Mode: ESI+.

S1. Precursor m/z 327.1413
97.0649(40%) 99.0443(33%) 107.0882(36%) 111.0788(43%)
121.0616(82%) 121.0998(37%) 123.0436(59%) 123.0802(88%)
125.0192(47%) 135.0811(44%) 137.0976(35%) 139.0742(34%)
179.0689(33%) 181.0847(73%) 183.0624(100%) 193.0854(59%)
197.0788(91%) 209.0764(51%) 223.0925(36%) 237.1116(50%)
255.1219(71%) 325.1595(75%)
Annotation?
Best ion formula, uncertain: C14H24NaO7+. This spectrum alone may not be enough to confirm it. (p = 0.71). Observed at 10.1 min.
Peak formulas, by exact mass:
- 97.0649 C6H9O+
- 99.0443 C5H7O2+
- 111.0788 C5H12NaO+
- 121.0616 C6H10NaO+
- 123.0802 C8H11O+
- 135.0811 C9H11O+
- 179.0689 C8H12NaO3+
- 183.0624 C7H12NaO4+
- 193.0854 C11H13O3+
- 197.0788 C8H14NaO4+
- 237.1116 C13H17O4+ loss of CH7NaO3
- 255.1219 C13H19O5+ loss of CH5NaO2

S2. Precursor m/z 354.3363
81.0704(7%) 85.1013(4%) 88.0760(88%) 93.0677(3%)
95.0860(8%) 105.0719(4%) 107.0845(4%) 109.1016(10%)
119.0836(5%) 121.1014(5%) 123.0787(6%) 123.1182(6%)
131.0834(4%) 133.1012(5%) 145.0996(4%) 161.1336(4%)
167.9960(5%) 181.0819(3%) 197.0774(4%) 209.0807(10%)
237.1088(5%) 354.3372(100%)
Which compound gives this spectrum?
Likely formula C22H43NO2 ([M+H]+, ion C22H44NO2+). A better scan would help confirm this. (p = 0.75). Observed at 9.5 min.
Peak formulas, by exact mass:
- 81.0704 C6H9+
- 85.1013 C6H13+
- 88.0760 C4H10NO+
- 95.0860 C7H11+
- 109.1016 C8H13+
- 121.1014 C9H13+
- 133.1012 C10H13+
- 354.3372 C22H44NO2+ precursor

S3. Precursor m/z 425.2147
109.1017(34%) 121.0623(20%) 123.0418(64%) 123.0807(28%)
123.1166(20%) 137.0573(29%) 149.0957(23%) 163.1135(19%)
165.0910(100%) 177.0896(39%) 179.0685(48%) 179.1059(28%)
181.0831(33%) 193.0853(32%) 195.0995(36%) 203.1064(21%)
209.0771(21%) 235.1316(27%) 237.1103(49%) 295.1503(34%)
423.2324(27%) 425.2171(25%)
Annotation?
Best ion formula, uncertain: C20H34NaO8+. This spectrum alone may not be enough to confirm it. (p = 0.55). Observed at 10.4 min.
Peak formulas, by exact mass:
- 109.1017 C8H13+
- 121.0623 C6H10NaO+
- 123.0807 C8H11O+
- 123.1166 C9H15+
- 137.0573 C6H10NaO2+
- 149.0957 C10H13O+
- 165.0910 C10H13O2+
- 177.0896 C9H14NaO2+
- 179.0685 C8H12NaO3+
- 179.1059 C11H15O2+
- 181.0831 C8H14NaO3+
- 193.0853 C11H13O3+
- 195.0995 C9H16NaO3+
- 203.1064 C13H15O2+
- 235.1316 C12H20NaO3+
- 237.1103 C11H18NaO4+
- 425.2171 C20H34NaO8+ precursor

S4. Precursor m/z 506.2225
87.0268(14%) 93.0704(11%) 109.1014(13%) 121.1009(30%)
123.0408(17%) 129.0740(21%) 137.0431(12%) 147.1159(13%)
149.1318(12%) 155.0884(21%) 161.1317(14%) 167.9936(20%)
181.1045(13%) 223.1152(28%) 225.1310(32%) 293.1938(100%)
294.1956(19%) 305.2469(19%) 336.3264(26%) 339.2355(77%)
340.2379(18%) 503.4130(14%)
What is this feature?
By mass alone: 149.1318 C11H17+, 121.1009 C9H13+, 109.1014 C8H13+, 93.0704 C7H9+. Formula: undetermined. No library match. Observed at 10.1 min.

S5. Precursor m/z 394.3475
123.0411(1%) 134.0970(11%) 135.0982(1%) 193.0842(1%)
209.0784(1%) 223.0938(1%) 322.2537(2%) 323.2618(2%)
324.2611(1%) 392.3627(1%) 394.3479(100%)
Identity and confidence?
[M+H]+ of C28H43N; best candidate, uncertain: DODPA, CC(C)(C)CC(C)(C)c1ccc(Nc2ccc(C(C)(C)CC(C)(C)C)cc2)cc1. Class: Benzene and substituted derivatives. (p = 0.67). Observed at 10.3 min.
Ranked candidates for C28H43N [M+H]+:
- 0.67 DODPA, CC(C)(C)CC(C)(C)c1ccc(Nc2ccc(C(C)(C)CC(C)(C)C)cc2)cc1
- 0.05 CCCCCC(C)(C)c1ccc(Nc2ccc(C(C)(C)CCCCC)cc2)cc1
- 0.28 other
Peak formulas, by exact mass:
- 134.0970 C9H12N+
- 322.2537 C23H32N+ loss of C5H12
- 323.2618 C23H33N+•
- 394.3479 C28H44N+ precursor

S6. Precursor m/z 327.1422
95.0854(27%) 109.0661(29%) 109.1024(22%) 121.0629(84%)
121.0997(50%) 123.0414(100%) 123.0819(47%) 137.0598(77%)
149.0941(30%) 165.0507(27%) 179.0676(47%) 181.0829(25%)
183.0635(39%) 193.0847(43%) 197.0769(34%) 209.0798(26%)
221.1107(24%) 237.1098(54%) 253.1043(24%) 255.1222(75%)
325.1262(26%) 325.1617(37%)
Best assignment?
Best ion formula, uncertain: C14H24NaO7+. This spectrum alone may not be enough to confirm it. (p = 0.65). Observed at 9.8 min.
Peak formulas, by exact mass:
- 95.0854 C7H11+
- 121.0629 C6H10NaO+
- 137.0598 C8H9O2+
- 149.0941 C8H14NaO+
- 179.0676 C8H12NaO3+
- 181.0829 C8H14NaO3+
- 183.0635 C7H12NaO4+
- 237.1098 C11H18NaO4+ loss of C3H6O3
- 253.1043 C11H18NaO5+ loss of C3H6O2
- 255.1222 C13H19O5+ loss of CH5NaO2

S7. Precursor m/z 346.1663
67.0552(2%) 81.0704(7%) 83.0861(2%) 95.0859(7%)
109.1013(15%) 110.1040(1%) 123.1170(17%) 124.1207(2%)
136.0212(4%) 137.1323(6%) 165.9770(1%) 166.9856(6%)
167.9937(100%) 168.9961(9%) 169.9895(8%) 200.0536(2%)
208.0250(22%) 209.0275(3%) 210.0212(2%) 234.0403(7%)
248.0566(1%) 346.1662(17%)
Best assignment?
Best ion formula, uncertain: C19H24NO5+. This spectrum alone may not be enough to confirm it. (p = 0.77). Observed at 9.6 min.
Peak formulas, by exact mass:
- 81.0704 C6H9+
- 95.0859 C7H11+
- 109.1013 C8H13+
- 123.1170 C9H15+
- 137.1323 C10H17+
- 208.0250 C9H6NO5+
- 234.0403 C11H8NO5+
- 346.1662 C19H24NO5+ precursor

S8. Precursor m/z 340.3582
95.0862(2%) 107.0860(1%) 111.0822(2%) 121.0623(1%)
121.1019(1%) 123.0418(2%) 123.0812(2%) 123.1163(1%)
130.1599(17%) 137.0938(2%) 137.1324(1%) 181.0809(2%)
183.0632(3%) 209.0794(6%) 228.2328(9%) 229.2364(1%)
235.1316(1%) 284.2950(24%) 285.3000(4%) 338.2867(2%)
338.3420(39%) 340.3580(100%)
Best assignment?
Likely formula C22H45NO ([M+H]+, ion C22H46NO+). Class: Fatty Acyls. (p = 0.96). Observed at 10.0 min.
Ranked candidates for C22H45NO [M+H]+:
- 0.18 N,N-dibutyltetradecanamide, CCCCCCCCCCCCCC(=O)N(CCCC)CCCC
- 0.82 other
Peak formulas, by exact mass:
- 95.0862 C7H11+
- 130.1599 C8H20N+
- 228.2328 C14H30NO+
- 284.2950 C18H38NO+ loss of C4H8
- 340.3580 C22H46NO+ precursor

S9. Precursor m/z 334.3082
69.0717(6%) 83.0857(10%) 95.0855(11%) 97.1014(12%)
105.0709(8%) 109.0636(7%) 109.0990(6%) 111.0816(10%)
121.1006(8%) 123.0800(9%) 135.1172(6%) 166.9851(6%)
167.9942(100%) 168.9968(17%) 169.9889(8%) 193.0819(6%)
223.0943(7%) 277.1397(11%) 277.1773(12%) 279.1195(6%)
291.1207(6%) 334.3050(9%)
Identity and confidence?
By mass alone: 121.1006 C9H13+, 97.1014 C7H13+, 95.0855 C7H11+, 83.0857 C6H11+. Formula: undetermined. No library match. Observed at 9.8 min.

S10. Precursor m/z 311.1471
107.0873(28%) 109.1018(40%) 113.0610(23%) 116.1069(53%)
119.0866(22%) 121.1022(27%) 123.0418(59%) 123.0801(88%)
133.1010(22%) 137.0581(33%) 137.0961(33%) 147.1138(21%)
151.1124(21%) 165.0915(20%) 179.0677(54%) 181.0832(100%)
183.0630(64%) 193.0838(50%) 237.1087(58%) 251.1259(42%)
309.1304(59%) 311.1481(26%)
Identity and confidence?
Best ion formula, uncertain: C14H24NaO6+. A better scan would help confirm this. (p = 0.82). Observed at 10.0 min.
Peak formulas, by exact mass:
- 109.1018 C8H13+
- 121.1022 C9H13+
- 123.0801 C8H11O+
- 133.1010 C10H13+
- 137.0581 C6H10NaO2+
- 137.0961 C9H13O+
- 151.1124 C10H15O+
- 165.0915 C10H13O2+
- 179.0677 C8H12NaO3+
- 181.0832 C8H14NaO3+
- 183.0630 C7H12NaO4+
- 193.0838 C9H14NaO3+
- 237.1087 C11H18NaO4+ loss of C3H6O2
- 251.1259 C12H20NaO4+ loss of C2H4O2
- 311.1481 C14H24NaO6+ precursor

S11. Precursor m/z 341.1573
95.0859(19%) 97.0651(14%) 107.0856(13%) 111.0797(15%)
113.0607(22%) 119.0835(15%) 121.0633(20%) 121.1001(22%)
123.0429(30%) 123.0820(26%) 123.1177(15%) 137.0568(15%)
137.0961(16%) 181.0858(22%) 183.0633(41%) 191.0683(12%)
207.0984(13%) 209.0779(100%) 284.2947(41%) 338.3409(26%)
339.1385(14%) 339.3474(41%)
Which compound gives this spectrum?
Best ion formula, uncertain: C15H26NaO7+. Another ion of the same compound would help confirm this. (p = 0.76). Observed at 9.9 min.
Peak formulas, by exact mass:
- 95.0859 C7H11+
- 97.0651 C6H9O+
- 107.0856 C8H11+
- 111.0797 C7H11O+
- 113.0607 C6H9O2+
- 121.0633 C6H10NaO+
- 123.1177 C9H15+
- 137.0568 C6H10NaO2+
- 137.0961 C9H13O+
- 181.0858 C10H13O3+
- 183.0633 C7H12NaO4+
- 191.0683 C9H12NaO3+
- 207.0984 C10H16NaO3+
- 209.0779 C9H14NaO4+

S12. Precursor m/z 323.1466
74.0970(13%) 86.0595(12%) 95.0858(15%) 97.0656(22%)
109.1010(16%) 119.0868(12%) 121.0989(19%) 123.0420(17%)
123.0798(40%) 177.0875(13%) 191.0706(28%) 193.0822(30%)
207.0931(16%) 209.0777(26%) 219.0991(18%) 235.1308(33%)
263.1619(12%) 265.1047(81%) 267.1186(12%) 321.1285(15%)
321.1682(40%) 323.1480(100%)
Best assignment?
Best ion formula, uncertain: C15H24NaO6+. A better scan would help confirm this. (p = 0.78). Observed at 9.8 min.
Peak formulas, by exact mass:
- 95.0858 C7H11+
- 97.0656 C6H9O+
- 109.1010 C8H13+
- 123.0798 C8H11O+
- 209.0777 C9H14NaO4+
- 219.0991 C11H16NaO3+
- 235.1308 C12H20NaO3+ loss of C3H4O3
- 265.1047 C12H18NaO5+ loss of C3H6O
- 323.1480 C15H24NaO6+ precursor

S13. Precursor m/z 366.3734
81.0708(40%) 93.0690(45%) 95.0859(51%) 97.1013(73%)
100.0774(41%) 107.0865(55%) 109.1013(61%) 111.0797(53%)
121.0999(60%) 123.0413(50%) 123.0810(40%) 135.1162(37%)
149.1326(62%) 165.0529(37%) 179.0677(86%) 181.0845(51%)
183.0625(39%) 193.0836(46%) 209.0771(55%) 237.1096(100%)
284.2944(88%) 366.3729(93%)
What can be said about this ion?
Ion formula C24H48NO+; adduct and structure open. Observed at 10.2 min.

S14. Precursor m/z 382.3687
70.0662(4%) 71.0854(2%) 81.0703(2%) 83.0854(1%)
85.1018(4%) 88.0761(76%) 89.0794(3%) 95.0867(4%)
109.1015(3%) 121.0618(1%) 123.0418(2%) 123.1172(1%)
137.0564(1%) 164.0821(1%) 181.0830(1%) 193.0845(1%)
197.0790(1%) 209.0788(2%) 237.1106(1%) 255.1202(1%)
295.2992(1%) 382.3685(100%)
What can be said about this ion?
Formula candidates: C24H48NO2+ (54% of fragment height). If right, neutral C24H47NO2, [M+H]+. If C24H48NO2+: main product ions: 88.0761 C4H10NO+, 85.1018 C6H13+. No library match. Observed at 10.1 min.

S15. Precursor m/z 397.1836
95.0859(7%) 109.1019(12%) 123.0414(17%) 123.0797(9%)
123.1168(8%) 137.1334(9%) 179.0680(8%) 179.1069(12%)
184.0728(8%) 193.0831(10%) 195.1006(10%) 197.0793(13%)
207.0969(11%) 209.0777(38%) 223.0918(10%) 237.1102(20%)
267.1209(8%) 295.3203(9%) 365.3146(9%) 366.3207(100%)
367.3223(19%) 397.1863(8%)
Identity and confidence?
By mass alone: 123.1168 C9H15+, 109.1019 C8H13+, 95.0859 C7H11+. Formula: undetermined. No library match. Observed at 10.0 min.

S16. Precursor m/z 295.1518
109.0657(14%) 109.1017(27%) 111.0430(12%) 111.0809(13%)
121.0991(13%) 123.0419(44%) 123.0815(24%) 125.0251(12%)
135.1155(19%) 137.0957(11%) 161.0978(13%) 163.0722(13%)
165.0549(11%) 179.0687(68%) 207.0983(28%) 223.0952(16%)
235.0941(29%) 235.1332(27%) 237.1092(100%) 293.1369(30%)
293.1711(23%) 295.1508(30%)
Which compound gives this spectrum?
[M+H]+ of C12H18N6O3; best candidate, uncertain: Puromycin aminonucleoside, CN(C)c1ncnc2c1ncn2C1OC(CO)C(N)C1O. This spectrum alone may not be enough to confirm it. (p = 0.52). Observed at 10.3 min.
Ranked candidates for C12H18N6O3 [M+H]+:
- 0.52 Puromycin aminonucleoside, CN(C)c1ncnc2c1ncn2C1OC(CO)C(N)C1O
- 0.03 CN(C)c1ncnc2c1ncn2C1OC(CO)C(O)C1N
- 0.45 other
Peak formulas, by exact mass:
- 109.0657 C7H9O+
- 109.1017 C8H13+
- 111.0430 C4H5N3O+•
- 111.0809 C7H11O+
- 123.0815 C8H11O+
- 163.0722 C6H7N6+
- 207.0983 C8H11N6O+ loss of C4H8O2
- 223.0952 C10H13N3O3+•
- 235.0941 C9H11N6O2+ loss of C3H8O
- 237.1092 C9H13N6O2+ loss of C3H6O
- 295.1508 C12H19N6O3+ precursor

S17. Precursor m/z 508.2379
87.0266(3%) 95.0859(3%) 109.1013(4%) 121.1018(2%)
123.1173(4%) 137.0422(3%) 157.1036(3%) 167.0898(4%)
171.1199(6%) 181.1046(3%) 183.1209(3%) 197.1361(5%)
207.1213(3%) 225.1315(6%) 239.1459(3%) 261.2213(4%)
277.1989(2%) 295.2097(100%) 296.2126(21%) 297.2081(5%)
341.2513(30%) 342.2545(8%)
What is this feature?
Formula candidates: C26H38NO7S+ (97% of fragment height). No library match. Observed at 10.4 min.

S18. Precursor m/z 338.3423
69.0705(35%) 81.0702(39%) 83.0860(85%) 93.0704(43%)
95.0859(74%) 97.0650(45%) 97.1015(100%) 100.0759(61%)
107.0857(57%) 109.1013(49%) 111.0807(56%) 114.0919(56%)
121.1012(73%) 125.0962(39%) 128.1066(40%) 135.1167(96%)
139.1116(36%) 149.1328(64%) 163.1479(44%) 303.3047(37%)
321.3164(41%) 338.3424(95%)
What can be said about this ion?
Likely formula C22H43NO ([M+H]+, ion C22H44NO+). (p = 0.97). Observed at 9.7 min.
Peak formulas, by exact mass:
- 69.0705 C5H9+
- 81.0702 C6H9+
- 83.0860 C6H11+
- 93.0704 C7H9+
- 95.0859 C7H11+
- 97.0650 C6H9O+
- 97.1015 C7H13+
- 100.0759 C5H10NO+
- 107.0857 C8H11+
- 109.1013 C8H13+
- 111.0807 C7H11O+
- 114.0919 C6H12NO+
- 121.1012 C9H13+
- 125.0962 C8H13O+
- 128.1066 C7H14NO+
- 135.1167 C10H15+
- 139.1116 C9H15O+
- 149.1328 C11H17+
- 163.1479 C12H19+
- 303.3047 C22H39+ loss of H2O + NH3
- 321.3164 C22H41O+ loss of NH3
- 338.3424 C22H44NO+ precursor

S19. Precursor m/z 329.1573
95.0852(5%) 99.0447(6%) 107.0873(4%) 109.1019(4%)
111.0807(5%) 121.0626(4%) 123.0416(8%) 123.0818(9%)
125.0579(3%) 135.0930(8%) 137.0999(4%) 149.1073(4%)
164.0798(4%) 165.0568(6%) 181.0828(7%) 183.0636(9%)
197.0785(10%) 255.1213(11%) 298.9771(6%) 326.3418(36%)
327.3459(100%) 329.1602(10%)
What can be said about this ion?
Best ion formula, uncertain: C14H26NaO7+. Another ion of the same compound would help confirm this. Some main peaks are unassigned, so the spectrum may be mixed. Observed at 10.0 min.

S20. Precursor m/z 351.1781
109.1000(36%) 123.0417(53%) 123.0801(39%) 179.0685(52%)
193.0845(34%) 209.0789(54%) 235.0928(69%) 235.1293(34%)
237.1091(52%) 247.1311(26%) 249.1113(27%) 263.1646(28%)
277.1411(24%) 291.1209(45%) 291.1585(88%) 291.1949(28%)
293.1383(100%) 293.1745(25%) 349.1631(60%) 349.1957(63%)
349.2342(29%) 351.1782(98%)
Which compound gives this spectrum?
Best ion formula, uncertain: C17H28NaO6+. This spectrum alone may not be enough to confirm it. (p = 0.63). Observed at 10.2 min.
Peak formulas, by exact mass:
- 123.0801 C8H11O+
- 179.0685 C8H12NaO3+
- 193.0845 C9H14NaO3+
- 209.0789 C9H14NaO4+
- 237.1091 C11H18NaO4+
- 247.1311 C13H20NaO3+
- 249.1113 C14H17O4+
- 263.1646 C16H23O3+ loss of CH5NaO3
- 277.1411 C14H22NaO4+ loss of C3H6O2
- 291.1209 C14H20NaO5+ loss of C3H8O
- 291.1585 C17H23O4+ loss of H5NaO2
- 293.1745 C17H25O4+ loss of H3NaO2
- 351.1782 C17H28NaO6+ precursor

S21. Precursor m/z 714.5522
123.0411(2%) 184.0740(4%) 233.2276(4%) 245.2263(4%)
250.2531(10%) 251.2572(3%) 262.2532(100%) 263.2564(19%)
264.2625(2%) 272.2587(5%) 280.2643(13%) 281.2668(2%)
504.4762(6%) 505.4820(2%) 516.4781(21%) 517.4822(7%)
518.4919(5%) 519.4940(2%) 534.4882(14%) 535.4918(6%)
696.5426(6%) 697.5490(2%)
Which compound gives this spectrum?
A weak lead: HexCer 34:2;O3, C40H75NO9, [M+H]+. (p = 0.53). Observed at 9.8 min.
Peak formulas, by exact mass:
- 233.2276 C17H29+
- 245.2263 C18H29+
- 250.2531 C17H32N+
- 262.2532 C18H32N+
- 272.2587 C16H34NO2+
- 280.2643 C18H34NO+
- 504.4762 C33H62NO2+
- 516.4781 C34H62NO2+
- 518.4919 C34H64NO2+
- 534.4882 C34H64NO3+
- 696.5426 C40H74NO8+ loss of H2O

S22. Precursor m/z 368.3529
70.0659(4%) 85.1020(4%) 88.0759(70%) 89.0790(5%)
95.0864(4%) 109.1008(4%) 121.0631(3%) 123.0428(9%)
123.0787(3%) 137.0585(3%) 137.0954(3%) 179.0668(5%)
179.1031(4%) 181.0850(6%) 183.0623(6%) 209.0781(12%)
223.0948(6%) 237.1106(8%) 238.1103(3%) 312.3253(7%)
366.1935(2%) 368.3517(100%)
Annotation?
By mass alone: 109.1008 C8H13+, 88.0759 C4H10NO+, 85.1020 C6H13+, 70.0659 C4H8N+. Formula candidates: C23H46NO2+ (37% of fragment height). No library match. Observed at 9.8 min.

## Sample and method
Source given for the study: food metagenome
Instrument: maXis
Preparation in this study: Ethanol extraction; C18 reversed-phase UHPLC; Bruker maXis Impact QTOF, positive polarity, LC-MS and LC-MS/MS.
Material: food
Extract: ethanol
Setting: Amazon food
Food: Tuna with manoco
Method: C18 RP-UHPLC, maXis Impact, positive mode
Study: UrbanizationGradient Foods
Keywords: food, amazon
